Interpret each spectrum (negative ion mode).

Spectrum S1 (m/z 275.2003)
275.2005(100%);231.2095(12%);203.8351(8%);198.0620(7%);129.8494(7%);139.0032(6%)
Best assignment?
C18H27O2-; most likely C18H28O2 as [M-H]-. No structure assigned. Eluted at 1.2 min. Energy setting: 30.

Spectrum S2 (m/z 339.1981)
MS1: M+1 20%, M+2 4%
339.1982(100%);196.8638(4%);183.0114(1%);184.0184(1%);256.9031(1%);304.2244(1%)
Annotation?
Best ion formula, uncertain: C19H31O3S-. A better scan would help confirm this. Eluted at 1.1 min. Energy setting: 30.

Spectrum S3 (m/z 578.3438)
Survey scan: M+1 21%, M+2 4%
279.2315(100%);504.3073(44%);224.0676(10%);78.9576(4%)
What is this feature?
Likely the lipid LPC 18:2 (C26H50NO7P, [M+CH3COO]-). Eluted at 1.3 min. Energy setting: 30.
Assigned peaks: 504.3073 = C25H47NO7P-; 279.2315 = C18H31O2-; 224.0676 = C7H15NO5P-

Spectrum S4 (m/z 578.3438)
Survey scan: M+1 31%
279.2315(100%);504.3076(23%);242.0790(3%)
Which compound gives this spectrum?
Tentatively the lipid LPC 18:2 (C26H50NO7P, [M+CH3COO]-). Eluted at 1.1 min. Energy setting: 30.
Assigned peaks: 504.3076 = C25H47NO7P-; 279.2315 = C18H31O2-

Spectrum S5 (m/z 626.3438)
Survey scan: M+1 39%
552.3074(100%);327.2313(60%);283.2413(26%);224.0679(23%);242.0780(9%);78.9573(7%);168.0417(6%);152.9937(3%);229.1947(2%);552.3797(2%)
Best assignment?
Tentatively the lipid LPC 22:6 (C30H50NO7P, [M+CH3COO]-). Eluted at 1.1 min. Energy setting: 30.
Assigned peaks: 552.3074 = C29H47NO7P-; 327.2313 = C22H31O2-; 283.2413 = C21H31-; 242.0780 = C7H17NO6P-; 224.0679 = C7H15NO5P-; 168.0417 = C4H11NO4P-

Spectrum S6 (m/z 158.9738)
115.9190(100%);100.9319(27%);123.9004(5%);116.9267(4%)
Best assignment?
Likely inorganic or metal-containing ion. Eluted at 1.2 min. Energy setting: 30.

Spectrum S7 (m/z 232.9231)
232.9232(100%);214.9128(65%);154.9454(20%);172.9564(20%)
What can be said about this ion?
Likely inorganic or metal-containing ion. Eluted at 1.3 min. Energy setting: 30.

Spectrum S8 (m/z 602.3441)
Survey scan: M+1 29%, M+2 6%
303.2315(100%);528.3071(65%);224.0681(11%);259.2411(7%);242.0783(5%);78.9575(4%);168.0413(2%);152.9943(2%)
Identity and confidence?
Likely the lipid LPC 20:4 (C28H50NO7P, [M+CH3COO]-). Eluted at 1.1 min. Energy setting: 30.
Assigned peaks: 528.3071 = C27H47NO7P-; 303.2315 = C20H31O2-; 259.2411 = C19H31-; 242.0783 = C7H17NO6P-; 224.0681 = C7H15NO5P-

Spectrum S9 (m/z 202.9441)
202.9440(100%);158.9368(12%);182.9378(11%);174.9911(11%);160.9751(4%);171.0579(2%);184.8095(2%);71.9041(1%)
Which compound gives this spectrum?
Likely inorganic or metal-containing ion. Eluted at 1.2 min. Energy setting: 30.

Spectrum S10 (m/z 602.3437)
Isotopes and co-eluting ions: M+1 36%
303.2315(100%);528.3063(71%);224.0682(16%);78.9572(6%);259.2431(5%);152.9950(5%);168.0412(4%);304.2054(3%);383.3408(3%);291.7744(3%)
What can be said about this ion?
Likely the lipid LPC 20:4 (C28H50NO7P, [M+CH3COO]-). Eluted at 1.2 min. Energy setting: 30.
Assigned peaks: 528.3063 = C27H47NO7P-; 303.2315 = C20H31O2-; 224.0682 = C7H15NO5P-; 152.9950 = C3H6O5P-

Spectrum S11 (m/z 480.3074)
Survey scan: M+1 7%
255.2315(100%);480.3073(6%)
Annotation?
C23H47NO7P-; most likely C23H48NO7P as [M-H]-. No structure assigned. Likely class: Glycerophospholipids. Eluted at 1.3 min. Energy setting: 30.
Assigned peaks: 480.3073 = precursor; 255.2315 = C16H31O2-
Candidates for C23H48NO7P [M-H]-, with the chance of each: CCCCCCCCCCCCCCCC(=O)OCC(O)COP(=O)(O)OCCN(C)C 0.30; none of these 0.70

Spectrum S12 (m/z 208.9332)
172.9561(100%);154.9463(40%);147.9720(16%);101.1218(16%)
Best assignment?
C7H4Cl3O-; most likely C7H5Cl3O as [M-H]-. No structure assigned. A better scan would help confirm this. Eluted at 1.2 min. Energy setting: 30.
Assigned peaks: 172.9561 = C7H3Cl2O-

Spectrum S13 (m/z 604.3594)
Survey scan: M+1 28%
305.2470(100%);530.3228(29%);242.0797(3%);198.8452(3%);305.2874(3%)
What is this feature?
C30H55NO9P-; most likely C28H52NO7P as [M+CH3COO]-. No structure assigned. Likely class: Glycerophospholipids. Eluted at 1.3 min. Energy setting: 30.
Assigned peaks: 530.3228 = C27H49NO7P-; 305.2470 = C20H33O2-

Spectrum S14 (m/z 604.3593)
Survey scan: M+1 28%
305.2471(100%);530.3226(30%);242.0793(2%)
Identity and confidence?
C30H55NO9P-; most likely C28H52NO7P as [M+CH3COO]-. No structure assigned. Likely class: Glycerophospholipids. Eluted at 1.2 min. Energy setting: 30.
Assigned peaks: 530.3226 = C27H49NO7P-; 305.2471 = C20H33O2-

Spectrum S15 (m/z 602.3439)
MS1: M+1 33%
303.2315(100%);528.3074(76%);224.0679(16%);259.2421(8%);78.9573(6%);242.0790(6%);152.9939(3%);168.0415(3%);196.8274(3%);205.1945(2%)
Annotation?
Best ion formula, uncertain: C30H53NO9P-. Likely class: Glycerophospholipids. Eluted at 1.2 min. Energy setting: 30.
Assigned peaks: 528.3074 = C27H47NO7P-; 303.2315 = C20H31O2-; 259.2421 = C19H31-; 242.0790 = C7H17NO6P-; 224.0679 = C7H15NO5P-

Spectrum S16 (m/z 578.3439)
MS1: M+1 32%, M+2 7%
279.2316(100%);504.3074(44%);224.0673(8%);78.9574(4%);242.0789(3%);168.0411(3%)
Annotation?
Best ion formula, uncertain: C28H53NO9P-. Eluted at 1.2 min. Energy setting: 30.
Assigned peaks: 504.3074 = C25H47NO7P-; 279.2316 = C18H31O2-; 224.0673 = C7H15NO5P-

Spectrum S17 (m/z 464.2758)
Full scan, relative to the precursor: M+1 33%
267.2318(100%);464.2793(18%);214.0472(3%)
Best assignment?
Likely the lipid LPE 17:1 (C22H44NO7P, [M-H]-). Eluted at 1.1 min. Energy setting: 30.
Assigned peaks: 464.2793 = precursor; 267.2318 = C17H31O2-

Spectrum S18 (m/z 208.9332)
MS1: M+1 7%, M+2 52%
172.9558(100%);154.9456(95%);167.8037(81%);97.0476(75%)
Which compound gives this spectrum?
Likely inorganic or metal-containing ion. Eluted at 1.1 min. Energy setting: 30.

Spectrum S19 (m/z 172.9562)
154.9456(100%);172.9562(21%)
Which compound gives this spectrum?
Best ion formula, uncertain: C7H3Cl2O-. May be an in-source fragment. Eluted at 1.2 min. Energy setting: 30.

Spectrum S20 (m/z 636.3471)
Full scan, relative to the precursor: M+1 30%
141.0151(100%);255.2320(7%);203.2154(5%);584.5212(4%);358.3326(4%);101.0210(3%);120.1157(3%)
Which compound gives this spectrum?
Ranked ion formulas (unconfirmed): C32H50N3O10- 0.13. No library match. Eluted at 1.3 min. Energy setting: 30.

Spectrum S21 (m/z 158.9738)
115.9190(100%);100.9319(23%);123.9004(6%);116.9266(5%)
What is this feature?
Likely inorganic or metal-containing ion. Eluted at 1.1 min. Energy setting: 30.

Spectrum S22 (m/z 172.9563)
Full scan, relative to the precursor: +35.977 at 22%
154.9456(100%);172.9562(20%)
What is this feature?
Best ion formula, uncertain: C7H3Cl2O-. May be an in-source fragment. Eluted at 1.3 min. Energy setting: 30.

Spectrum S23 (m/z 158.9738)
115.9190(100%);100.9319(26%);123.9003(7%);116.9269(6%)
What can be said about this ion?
Likely inorganic or metal-containing ion. Eluted at 1.1 min. Energy setting: 30.

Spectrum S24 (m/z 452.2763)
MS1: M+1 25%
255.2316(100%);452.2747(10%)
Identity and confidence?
Likely the lipid LPE 16:0 (C21H44NO7P, [M-H]-). Eluted at 1.3 min. Energy setting: 30.
Assigned peaks: 452.2747 = precursor; 255.2316 = C16H31O2-

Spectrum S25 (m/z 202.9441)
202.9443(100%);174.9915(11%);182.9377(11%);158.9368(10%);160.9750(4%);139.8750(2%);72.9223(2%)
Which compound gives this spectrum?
Likely inorganic or metal-containing ion. Eluted at 1.1 min. Energy setting: 30.

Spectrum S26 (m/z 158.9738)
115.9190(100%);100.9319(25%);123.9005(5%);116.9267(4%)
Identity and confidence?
Likely inorganic or metal-containing ion. Eluted at 1.2 min. Energy setting: 30.

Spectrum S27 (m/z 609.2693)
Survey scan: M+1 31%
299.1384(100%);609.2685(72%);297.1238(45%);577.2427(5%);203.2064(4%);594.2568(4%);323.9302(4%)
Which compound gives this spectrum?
Best ion formula, uncertain: C35H37N4O6-. Eluted at 1.2 min. Energy setting: 30.
Assigned peaks: 609.2685 = precursor; 577.2427 = C34H33N4O5-; 299.1384 = C17H19N2O3-; 297.1238 = C17H17N2O3-

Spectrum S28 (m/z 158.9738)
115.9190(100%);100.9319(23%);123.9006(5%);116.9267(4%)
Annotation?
Likely inorganic or metal-containing ion. Eluted at 1.3 min. Energy setting: 30.

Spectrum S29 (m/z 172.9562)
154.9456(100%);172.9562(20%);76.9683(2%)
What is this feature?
Best ion formula, uncertain: C7H3Cl2O-. May be an in-source fragment. Eluted at 1.1 min. Energy setting: 30.

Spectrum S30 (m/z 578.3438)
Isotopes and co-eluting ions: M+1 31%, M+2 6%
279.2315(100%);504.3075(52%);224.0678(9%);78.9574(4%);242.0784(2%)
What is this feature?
Likely the lipid LPC 18:2 (C26H50NO7P, [M+CH3COO]-). Eluted at 1.1 min. Energy setting: 30.
Assigned peaks: 504.3075 = C25H47NO7P-; 279.2315 = C18H31O2-; 224.0678 = C7H15NO5P-

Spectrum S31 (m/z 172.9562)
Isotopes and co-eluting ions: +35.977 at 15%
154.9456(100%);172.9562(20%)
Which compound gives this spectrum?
Best ion formula, uncertain: C7H3Cl2O-. May be an in-source fragment. Eluted at 1.1 min. Energy setting: 30.

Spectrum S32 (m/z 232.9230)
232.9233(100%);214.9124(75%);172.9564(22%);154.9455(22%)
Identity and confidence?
Likely inorganic or metal-containing ion. Eluted at 1.2 min. Energy setting: 30.

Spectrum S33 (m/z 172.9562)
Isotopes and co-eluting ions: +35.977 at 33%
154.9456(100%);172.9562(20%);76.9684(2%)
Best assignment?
Best ion formula, uncertain: C7H3Cl2O-. May be an in-source fragment. Eluted at 1.2 min. Energy setting: 30.

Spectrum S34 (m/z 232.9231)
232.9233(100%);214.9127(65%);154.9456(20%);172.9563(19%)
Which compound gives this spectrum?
Likely inorganic or metal-containing ion. Eluted at 1.1 min. Energy setting: 30.

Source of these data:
Sample origin: Homo sapiens
Mass spectrometer: Thermo Q Exactive Plus Orbitrap
Preparation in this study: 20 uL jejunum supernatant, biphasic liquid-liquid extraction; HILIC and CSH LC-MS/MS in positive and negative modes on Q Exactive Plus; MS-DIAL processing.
Material: jejunum lumen supernatant
Method: CSH, negative mode
Time: time point 3
Sample metadata: factor: Time point 3
Study: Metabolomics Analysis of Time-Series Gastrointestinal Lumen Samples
